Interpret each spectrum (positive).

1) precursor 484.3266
ms2 = [(79.0548, 61, "C6H7+"), (81.0705, 65, "C6H9+"), (91.0547, 71, "C7H7+"), (93.0703, 70, "C7H9+"), (103.0393, 75, "C4H7O3+"), (105.0702, 60, "C8H9+"), (117.0701, 84, "C9H9+"), (119.0857, 69, "C9H11+"), (129.0699, 70, "C10H9+"), (131.0856, 100), (143.0855, 75, "C11H11+"), (169.1010, 85, "C13H13+"), (181.1010, 57, "C14H13+"), (183.1167, 70, "C14H15+"), (185.1324, 73, "C14H17+"), (209.1324, 88, "C16H17+"), (213.1273, 58, "C15H17O+"), (227.1430, 69, "C16H19O+")]
Identity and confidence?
Ion C26H46NO7+, likely [M+NH4]+ of C26H42O7; structure open. (p = 0.77). Elutes at 553 s.

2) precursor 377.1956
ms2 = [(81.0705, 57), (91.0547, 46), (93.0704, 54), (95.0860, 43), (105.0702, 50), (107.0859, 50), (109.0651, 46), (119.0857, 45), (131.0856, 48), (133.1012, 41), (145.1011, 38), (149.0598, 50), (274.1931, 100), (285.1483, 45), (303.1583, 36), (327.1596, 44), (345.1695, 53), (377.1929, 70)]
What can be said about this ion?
Neutral losses: CH4O to 345.1695. Fragments with one fitting formula: 119.0857 C9H11+, 109.0651 C7H9O+, 107.0859 C8H11+, 105.0702 C8H9+, 95.0860 C7H11+, 93.0704 C7H9+, 91.0547 C7H7+. Elutes at 555 s.

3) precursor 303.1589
ms2 = [(81.0705, 21, "C6H9+"), (93.0703, 17, "C7H9+"), (95.0860, 18, "C7H11+"), (102.0554, 42), (105.0702, 18, "C8H9+ (C10H14O4 lost)"), (107.0859, 20, "C8H11+ (C10H12O4 lost)"), (119.0857, 17, "C9H11+ (C9H12O4 lost)"), (131.0856, 18), (133.1013, 16), (177.0944, 17), (203.1066, 19, "C13H15O2+ (C5H8O2 lost)"), (243.1376, 24, "C16H19O2+ (C2H4O2 lost)"), (245.1170, 40, "C15H17O3+ (C3H6O lost)"), (254.1470, 19), (271.1725, 24), (285.1487, 17, "C18H21O3+ (H2O lost)"), (285.1852, 17), (303.1584, 100, "precursor")]
What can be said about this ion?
Ion formula C18H23O4+; adduct and structure open. (p = 1.00). Elutes at 519 s.

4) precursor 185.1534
ms2 = [(79.0548, 20, "C6H7+ (C5H14O2 lost)"), (81.0704, 43, "C6H9+ (C5H12O2 lost)"), (83.0861, 17, "C6H11+ (C5H10O2 lost)"), (85.0653, 50, "C5H9O+ (C6H12O lost)"), (93.0703, 70, "C7H9+ (C4H12O2 lost)"), (95.0859, 62, "C7H11+ (C4H10O2 lost)"), (97.0288, 34), (107.0858, 49, "C8H11+ (C3H10O2 lost)"), (109.1014, 100, "C8H13+ (C3H8O2 lost)"), (121.0649, 21), (121.1013, 57), (123.1169, 29, "C9H15+ (C2H6O2 lost)"), (125.0961, 19, "C8H13O+ (C3H8O lost)"), (131.0855, 44), (149.0960, 49), (149.1324, 45, "C11H17+ (2 H2O lost)"), (167.1429, 39, "C11H19O+ (H2O lost)"), (185.1535, 54, "precursor")]
Identity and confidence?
Ion C11H21O2+, likely [M+H]+ of C11H20O2; structure open. (p = 0.86). Elutes at 456 s.

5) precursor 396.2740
ms2 = [(79.0548, 54, "C6H7+"), (81.0704, 68, "C6H9+"), (91.0547, 100, "C7H7+"), (93.0703, 65, "C7H9+"), (105.0701, 62, "C8H9+"), (107.0858, 51, "C8H11+"), (117.0700, 83, "C9H9+"), (119.0857, 99, "C9H11+"), (129.0699, 58, "C10H9+"), (131.0855, 93), (133.1012, 51), (143.0856, 61, "C11H11+"), (145.1011, 61), (147.0803, 55, "C10H11O+"), (149.0596, 50, "C9H9O2+"), (157.1010, 51, "C12H13+"), (169.1010, 62, "C13H13+"), (361.2010, 69)]
Annotation?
Ion C22H38NO5+, likely [M+NH4]+ of C22H34O5; structure open. (p = 0.87). Elutes at 513 s.

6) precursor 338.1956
ms2 = [(91.0547, 9, "C7H7+"), (93.0704, 16, "C7H9+"), (94.0656, 15, "C6H8N+"), (99.0445, 5, "C5H7O2+"), (121.0650, 17, "C8H9O+"), (122.0602, 74, "C7H8NO+"), (136.0757, 11, "C8H10NO+"), (143.1067, 22, "C8H15O2+ (C10H13NO3 lost)"), (162.0911, 8, "C10H12NO+ (C8H16O4 lost)"), (171.0474, 5), (185.1172, 5, "C10H17O3+ (C8H11NO2 lost)"), (190.0862, 26, "C11H12NO2+ (C7H16O3 lost)"), (203.0737, 4), (218.1175, 10, "C13H16NO2+ (C5H12O3 lost)"), (232.1331, 16, "C14H18NO2+ (C4H10O3 lost)"), (246.1486, 8, "C15H20NO2+ (C3H8O3 lost)"), (274.1436, 100, "C16H20NO3+ (C2H8O2 lost)"), (338.1955, 6, "precursor")]
Annotation?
Ion C18H28NO5+, likely [M+H]+ of C18H27NO5; structure open. (p = 0.79). Elutes at 556 s.

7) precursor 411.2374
ms2 = [(81.0705, 5, "C6H9+"), (83.0497, 5, "C5H7O+"), (91.0547, 5, "C7H7+"), (93.0704, 6, "C7H9+"), (95.0496, 5, "C6H7O+"), (105.0703, 5, "C8H9+"), (107.0858, 4, "C8H11+"), (121.1013, 5), (125.0599, 17, "C7H9O2+"), (133.1013, 5), (143.0701, 6, "C7H11O3+"), (145.1012, 5), (149.0598, 5, "C9H9O2+"), (163.1117, 29, "C11H15O+"), (181.1223, 100, "C11H17O2+"), (273.1117, 5), (329.1743, 8, "C20H25O4+ (C2H10O3 lost)"), (361.2012, 7, "C21H29O5+ (CH6O2 lost)")]
What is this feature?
Ion C22H35O7+, likely [M+H]+ of C22H34O7; structure open. (p = 0.89). Elutes at 505 s.

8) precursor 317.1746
ms2 = [(81.0705, 72, "C6H9+"), (91.0547, 49, "C7H7+"), (93.0703, 52, "C7H9+"), (95.0860, 59, "C7H11+"), (102.0553, 56), (105.0702, 62, "C8H9+"), (107.0495, 100, "C7H7O+"), (107.0858, 54, "C8H11+"), (109.0651, 51, "C7H9O+"), (119.0857, 61, "C9H11+ (C10H14O4 lost)"), (121.0650, 51, "C8H9O+ (C11H16O3 lost)"), (135.0805, 56), (145.1012, 52), (161.0960, 49, "C11H13O+ (C8H12O3 lost)"), (229.1223, 59, "C15H17O2+ (C4H8O2 lost)"), (285.1487, 56, "C18H21O3+ (CH4O lost)"), (299.2008, 81), (317.1737, 95, "precursor")]
Best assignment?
Ion C19H25O4+, likely [M+H]+ of C19H24O4; structure open. (p = 0.84). Elutes at 563 s.

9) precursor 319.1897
ms2 = [(79.0548, 46, "C6H7+"), (81.0704, 62, "C6H9+"), (93.0703, 53, "C7H9+"), (95.0496, 45, "C6H7O+"), (95.0859, 48, "C7H11+"), (105.0702, 50, "C8H9+"), (107.0858, 55, "C8H11+"), (109.0650, 83, "C7H9O+"), (109.1015, 47, "C8H13+"), (119.0857, 55, "C9H11+"), (131.0856, 49), (133.1012, 47), (145.1012, 44), (277.1434, 44, "C16H21O4+ (C3H6 lost)"), (301.1440, 47), (301.1801, 74, "C19H25O3+ (H2O lost)"), (302.0938, 100), (319.1902, 100, "precursor")]
Which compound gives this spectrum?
Ion C19H27O4+, likely [M+H]+ of C19H26O4; structure open. (p = 0.75). Elutes at 449 s.

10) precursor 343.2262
ms2 = [(79.0548, 64, "C6H7+"), (81.0705, 100, "C6H9+"), (91.0547, 87, "C7H7+"), (93.0703, 83, "C7H9+"), (95.0860, 71, "C7H11+"), (105.0702, 75, "C8H9+"), (107.0858, 67, "C8H11+"), (117.0701, 76, "C9H9+"), (119.0857, 76, "C9H11+"), (129.0700, 82, "C10H9+"), (131.0856, 98), (133.1012, 67), (143.0856, 89, "C11H11+"), (145.1012, 77), (157.1012, 85, "C12H13+ (C10H18O3 lost)"), (169.1010, 75, "C13H13+ (C9H18O3 lost)"), (171.1167, 61, "C13H15+ (C9H16O3 lost)"), (325.2166, 76, "C22H29O2+ (H2O lost)")]
Identity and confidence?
Ion C22H31O3+, likely [M+H]+ of C22H30O3; structure open. (p = 0.90). Elutes at 497 s.
Ranked candidates: Iloprost, CC#CCC(C)C(O)C=CC1C(O)CC2CC(=CCCCC(=O)O)CC21 as [M+H-H2O]+: 0.11; CC12CCC3C(CC(O)C45CC4CCC35C)C1CCC21C=CC(=O)O1 as [M+H]+: 0.04; CCC=CCC1OC1=CC=CCC=CCC=CCC=CCCC(=O)O as [M+H]+: 0.03; something else: 0.82

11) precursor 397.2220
ms2 = [(79.0548, 3), (81.0705, 3), (83.0497, 4, "C5H7O+"), (93.0704, 4), (95.0496, 4), (95.0861, 3), (97.0653, 3), (105.0703, 4), (107.0859, 4, "C8H11+"), (109.0651, 4), (119.0858, 4), (121.1014, 3), (125.0599, 17, "C7H9O2+"), (133.1013, 3), (145.1013, 4), (149.0598, 3), (163.1117, 24, "C11H15O+"), (181.1223, 100, "C11H17O2+")]
What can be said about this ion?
Best ion formula, uncertain: C21H33O7+. (p = 0.77). Elutes at 445 s.

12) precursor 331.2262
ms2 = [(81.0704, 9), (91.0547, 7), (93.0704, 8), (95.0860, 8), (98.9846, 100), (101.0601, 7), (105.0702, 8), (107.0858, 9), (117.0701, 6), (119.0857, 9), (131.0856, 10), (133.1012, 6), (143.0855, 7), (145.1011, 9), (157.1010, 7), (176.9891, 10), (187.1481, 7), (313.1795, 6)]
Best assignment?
Ion formula C21H31O3+; adduct and structure open. Much of the strong signal is not assigned to this ion. Elutes at 557 s.

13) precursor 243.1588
ms2 = [(81.0704, 18, "C6H9+ (C7H14O4 lost)"), (91.0547, 9, "C7H7+ (C6H16O4 lost)"), (95.0860, 7, "C7H11+ (C6H12O4 lost)"), (105.0702, 14, "C8H9+ (C5H14O4 lost)"), (107.0859, 9, "C8H11+ (C5H12O4 lost)"), (119.0857, 14, "C9H11+ (C4H12O4 lost)"), (121.1013, 10), (123.1170, 15, "C9H15+ (C4H8O4 lost)"), (133.1012, 8), (147.1168, 82, "C11H15+ (C2H8O4 lost)"), (151.1117, 8, "C10H15O+ (C3H8O3 lost)"), (157.1011, 14, "C12H13+ (CH10O4 lost)"), (165.1273, 37, "C11H17O+ (C2H6O3 lost)"), (175.1117, 20, "C12H15O+ (CH8O3 lost)"), (183.1378, 15, "C11H19O2+ (C2H4O2 lost)"), (193.1222, 18, "C12H17O2+ (CH6O2 lost)"), (211.1326, 16, "C12H19O3+ (CH4O lost)"), (229.1433, 100, "C12H21O4+ (CH2 lost)")]
What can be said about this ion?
Tentatively the lipid FA 12:2;O2 methyl ester (C13H22O4, [M+H]+). (p = 0.55). Elutes at 527 s.

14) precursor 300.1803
ms2 = [(81.0704, 8, "C6H9+"), (97.1016, 8, "C7H13+"), (102.0554, 86, "C4H8NO2+ (C11H18O3 lost)"), (107.0859, 9, "C8H11+ (C7H15NO5 lost)"), (109.0651, 11, "C7H9O+ (C8H17NO4 lost)"), (123.0806, 10), (125.0962, 12, "C8H13O+ (C7H13NO4 lost)"), (127.0391, 17, "C6H7O3+ (C9H19NO2 lost)"), (176.0917, 49, "C7H14NO4+ (C8H12O lost)"), (198.0913, 30, "C13H12NO+ (C2H14O4 lost)"), (226.0862, 100), (226.1447, 7, "C12H20NO3+ (C3H6O2 lost)"), (240.1020, 9), (251.1275, 10, "C14H19O4+ (CH7NO lost)"), (265.1432, 8, "C15H21O4+ (H2O + NH3 lost)"), (268.0963, 18), (268.1539, 27, "C14H22NO4+ (CH4O lost)"), (283.1522, 10)]
Identity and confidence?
Ion formula C15H26NO5+; adduct and structure open. (p = 0.90). Elutes at 470 s.

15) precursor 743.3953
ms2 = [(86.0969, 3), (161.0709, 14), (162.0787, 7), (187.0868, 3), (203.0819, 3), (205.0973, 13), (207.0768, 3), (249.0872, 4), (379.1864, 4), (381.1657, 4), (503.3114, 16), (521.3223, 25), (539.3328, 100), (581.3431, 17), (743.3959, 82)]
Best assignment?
Neutral losses: C6H10O5 to 581.3431. Candidate ion formulas, none certain: C36H59N2O14+ (98% of fragment height). Elutes at 419 s.

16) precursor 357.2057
ms2 = [(79.0548, 17, "C6H7+"), (81.0705, 24, "C6H9+"), (91.0547, 18, "C7H7+"), (93.0704, 23, "C7H9+"), (95.0860, 24, "C7H11+"), (105.0702, 21, "C8H9+"), (107.0859, 21, "C8H11+"), (109.1015, 28, "C8H13+"), (119.0858, 18, "C9H11+"), (121.1014, 16), (129.0700, 16, "C10H9+"), (131.0856, 22), (133.1012, 18), (143.0856, 17, "C11H11+"), (145.1012, 16), (240.2320, 100), (295.1903, 73), (357.2058, 23, "precursor")]
What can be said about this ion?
Ion formula C22H29O4+; adduct and structure open. (p = 1.00). Elutes at 563 s.

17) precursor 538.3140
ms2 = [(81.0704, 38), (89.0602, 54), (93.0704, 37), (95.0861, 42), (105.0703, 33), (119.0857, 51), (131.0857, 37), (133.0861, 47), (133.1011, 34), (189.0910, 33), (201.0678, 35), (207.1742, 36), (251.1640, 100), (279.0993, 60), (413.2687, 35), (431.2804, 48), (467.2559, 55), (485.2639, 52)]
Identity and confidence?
Candidate ion formulas, none certain: C25H49NO9P+ (95% of fragment height). If right, neutral C25H48NO9P, [M+H]+. Under C25H49NO9P+: fragments: 467.2559 C25H40O6P+, 279.0993 C11H20O6P+, 251.1640 C15H23O3+, 207.1742 C14H23O+, 201.0678 C9H14O3P+, 189.0910 C12H13O2+, 119.0857 C9H11+, 105.0703 C8H9+, 95.0861 C7H11+, 93.0704 C7H9+, 89.0602 C4H9O2+, 81.0704 C6H9+. Elutes at 555 s.

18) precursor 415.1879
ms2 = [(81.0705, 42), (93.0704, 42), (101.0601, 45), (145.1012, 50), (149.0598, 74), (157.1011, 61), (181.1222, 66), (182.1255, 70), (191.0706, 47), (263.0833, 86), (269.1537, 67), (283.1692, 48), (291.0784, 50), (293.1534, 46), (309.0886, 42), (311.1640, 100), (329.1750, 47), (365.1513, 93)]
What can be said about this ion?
Reads as calcium adduct ion (CaC18H33NO7+). (p = 0.55). Elutes at 433 s.

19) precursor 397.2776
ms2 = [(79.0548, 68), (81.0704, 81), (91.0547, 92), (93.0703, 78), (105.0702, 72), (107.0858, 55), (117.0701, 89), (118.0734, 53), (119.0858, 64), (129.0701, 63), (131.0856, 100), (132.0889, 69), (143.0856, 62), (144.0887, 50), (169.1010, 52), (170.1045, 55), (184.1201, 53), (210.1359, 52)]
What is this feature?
Ion formula C22H38NO5+; adduct and structure open. The selected precursor is its M+1 isotope peak. (p = 0.97). Elutes at 502 s.

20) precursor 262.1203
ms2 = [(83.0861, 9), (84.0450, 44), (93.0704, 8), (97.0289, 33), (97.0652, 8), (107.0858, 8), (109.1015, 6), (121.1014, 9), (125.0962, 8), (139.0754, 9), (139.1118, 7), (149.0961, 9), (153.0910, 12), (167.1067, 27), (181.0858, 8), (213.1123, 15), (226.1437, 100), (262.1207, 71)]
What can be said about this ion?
Neutral losses: HCl to 226.1437. Fragments with one fitting formula: 149.0961 C10H13O+, 139.1118 C9H15O+, 125.0962 C8H13O+, 109.1015 C8H13+, 107.0858 C8H11+, 97.0652 C6H9O+, 97.0289 C5H5O2+, 93.0704 C7H9+, 84.0450 C4H6NO+, 83.0861 C6H11+. Elutes at 447 s.

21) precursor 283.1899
ms2 = [(95.0859, 14, "C7H11+ (C9H16O4 lost)"), (107.0859, 16, "C8H11+ (C8H16O4 lost)"), (115.0756, 49, "C6H11O2+ (C10H16O2 lost)"), (121.1013, 14), (123.0806, 17), (143.0702, 50, "C7H11O3+ (C9H16O lost)"), (145.1011, 15), (149.0960, 13, "C10H13O+ (C6H14O3 lost)"), (153.0909, 12, "C9H13O2+ (C7H14O2 lost)"), (173.1324, 21, "C13H17+ (C3H10O4 lost)"), (177.0909, 100), (191.1064, 16), (205.1585, 15, "C14H21O+ (C2H6O3 lost)"), (215.1427, 13, "C15H19O+ (CH8O3 lost)"), (223.1685, 16, "C14H23O2+ (C2H4O2 lost)"), (233.1533, 40, "C15H21O2+ (CH6O2 lost)"), (251.1272, 15), (251.1636, 46, "C15H23O3+ (CH4O lost)")]
Best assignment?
Ion formula C16H27O4+; adduct and structure open. (p = 0.94). Elutes at 454 s.

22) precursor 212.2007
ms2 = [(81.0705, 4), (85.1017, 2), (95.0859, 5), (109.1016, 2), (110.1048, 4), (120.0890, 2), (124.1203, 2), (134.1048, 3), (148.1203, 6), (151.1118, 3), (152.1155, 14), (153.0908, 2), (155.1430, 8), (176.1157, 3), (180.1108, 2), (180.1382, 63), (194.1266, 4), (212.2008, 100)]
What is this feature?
Best ion formula, uncertain: C13H26NO+. Elutes at 425 s.

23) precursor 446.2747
ms2 = [(143.0703, 31, "C7H11O3+"), (149.0596, 18, "C9H9O2+"), (163.0754, 24, "C10H11O2+"), (163.1118, 30, "C11H15O+"), (181.1222, 45, "C11H17O2+"), (191.0702, 20, "C11H11O3+"), (195.1015, 48, "C11H15O3+"), (287.1641, 18), (301.1795, 39, "C19H25O3+ (C3H15NO5 lost)"), (311.1641, 27), (319.1904, 26, "C19H27O4+ (C3H13NO4 lost)"), (329.1746, 79, "C20H25O4+ (C2H15NO4 lost)"), (333.2060, 23, "C20H29O4+ (C2H11NO4 lost)"), (347.1852, 36, "C20H27O5+ (C2H13NO3 lost)"), (351.2167, 28, "C20H31O5+ (C2H9NO3 lost)"), (361.2010, 100, "C21H29O5+ (CH11NO3 lost)"), (379.2119, 37, "C21H31O6+ (CH9NO2 lost)"), (446.2797, 39, "precursor")]
What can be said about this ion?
Ion C22H40NO8+, likely [M+NH4]+ of C22H36O8; structure open. (p = 0.89). Elutes at 420 s.

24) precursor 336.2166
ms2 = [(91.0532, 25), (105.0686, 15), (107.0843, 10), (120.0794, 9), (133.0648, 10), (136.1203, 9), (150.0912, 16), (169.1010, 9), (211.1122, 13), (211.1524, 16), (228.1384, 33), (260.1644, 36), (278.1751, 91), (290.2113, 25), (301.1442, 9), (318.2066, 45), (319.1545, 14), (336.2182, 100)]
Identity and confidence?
Neutral losses: H2O to 318.2066, CH2O2 to 290.2113. Candidate ion formulas, none certain: C19H30NO4+ (48% of fragment height). If right, neutral C19H29NO4, [M+H]+. Under C19H30NO4+: peaks explained: 318.2066 C19H28NO3+, 290.2113 C18H28NO2+, 278.1751 C16H24NO3+, 260.1644 C16H22NO2+, 169.1010 C13H13+, 150.0912 C9H12NO+, 133.0648 C9H9O+. Elutes at 400 s.

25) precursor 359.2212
ms2 = [(79.0548, 16, "C6H7+"), (81.0705, 20, "C6H9+"), (91.0547, 17, "C7H7+"), (93.0703, 18, "C7H9+"), (95.0860, 17, "C7H11+"), (105.0702, 18, "C8H9+"), (107.0858, 14, "C8H11+"), (109.0651, 13, "C7H9O+"), (117.0701, 15, "C9H9+"), (119.0857, 19, "C9H11+"), (121.1013, 14), (131.0856, 19), (133.1012, 16), (145.1012, 17), (157.1012, 13, "C12H13+"), (226.2164, 100), (341.2112, 13, "C22H29O3+ (H2O lost)"), (359.2212, 25, "precursor")]
Identity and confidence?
[M+H]+ of C22H30O4; best candidate, uncertain: Canrenoic acid, CC12CCC(=O)C=C1C=CC1C2CCC2(C)C1CCC2(O)CCC(=O)O. (p = 0.61). Elutes at 546 s.
Ranked candidates for C22H30O4 [M+H]+: Canrenoic acid, CC12CCC(=O)C=C1C=CC1C2CCC2(C)C1CCC2(O)CCC(=O)O: 0.61; 4-epi-4-A4-NeuroP, CCC=CCC=CCC=CCC1C=CC(=O)C1C=CC(O)CCC(=O)O: 0.03; something else: 0.36

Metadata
Source given for the study: environmental samples
Mass spectrometer: Q Exactive
Run details: method: IODA acquisition, positive mode; material: seawater dissolved organic matter
Project: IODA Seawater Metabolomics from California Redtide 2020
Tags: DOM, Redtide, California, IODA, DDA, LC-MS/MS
